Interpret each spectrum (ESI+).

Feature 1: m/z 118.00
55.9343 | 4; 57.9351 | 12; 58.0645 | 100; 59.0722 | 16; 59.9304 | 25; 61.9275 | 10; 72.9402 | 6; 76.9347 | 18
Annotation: Likely inorganic or metal-containing ion. A better scan would help confirm this. Confidence 0.78. tR 14.1 min.

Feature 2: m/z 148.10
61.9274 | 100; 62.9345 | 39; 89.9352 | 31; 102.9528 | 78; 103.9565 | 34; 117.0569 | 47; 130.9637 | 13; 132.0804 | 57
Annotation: Likely inorganic or metal-containing ion. Confidence 0.80. tR 14.1 min.

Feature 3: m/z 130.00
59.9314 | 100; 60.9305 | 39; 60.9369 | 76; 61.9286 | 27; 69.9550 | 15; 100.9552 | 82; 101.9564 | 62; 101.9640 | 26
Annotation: Likely inorganic or metal-containing ion. Confidence 0.80. tR 14.1 min.

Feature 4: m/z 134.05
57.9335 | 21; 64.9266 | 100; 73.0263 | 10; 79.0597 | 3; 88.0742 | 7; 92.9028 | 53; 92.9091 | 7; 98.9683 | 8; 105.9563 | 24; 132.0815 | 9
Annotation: Likely inorganic or metal-containing ion. Confidence 0.80. tR 14.1 min.

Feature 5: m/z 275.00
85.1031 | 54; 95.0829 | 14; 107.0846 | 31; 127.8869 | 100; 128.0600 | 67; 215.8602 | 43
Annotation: Likely inorganic or metal-containing ion. A better scan would help confirm this. Confidence 0.78. tR 14.1 min.

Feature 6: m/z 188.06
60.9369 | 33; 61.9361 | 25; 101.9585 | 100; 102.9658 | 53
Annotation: Likely inorganic or metal-containing ion. A better scan would help confirm this. Confidence 0.78. tR 14.1 min.

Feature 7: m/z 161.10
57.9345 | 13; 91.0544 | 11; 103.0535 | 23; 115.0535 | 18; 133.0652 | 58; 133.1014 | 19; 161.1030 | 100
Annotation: No annotation. tR 14.1 min.

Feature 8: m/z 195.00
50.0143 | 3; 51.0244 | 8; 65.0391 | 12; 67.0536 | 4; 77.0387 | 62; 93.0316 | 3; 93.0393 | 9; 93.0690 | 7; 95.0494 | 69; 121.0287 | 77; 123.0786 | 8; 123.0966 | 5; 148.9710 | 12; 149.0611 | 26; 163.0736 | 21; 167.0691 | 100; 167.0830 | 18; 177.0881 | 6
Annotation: Not annotated. tR 14.1 min.

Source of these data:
Acquired on: ABI Sciex 5600 TripleTOF
Run type: standard
Run details: chromatography: Reversed phase; ACQUITY UPLC BEH C18 (100 x 2.1mm,1.7um); material: Blood (serum)
Study: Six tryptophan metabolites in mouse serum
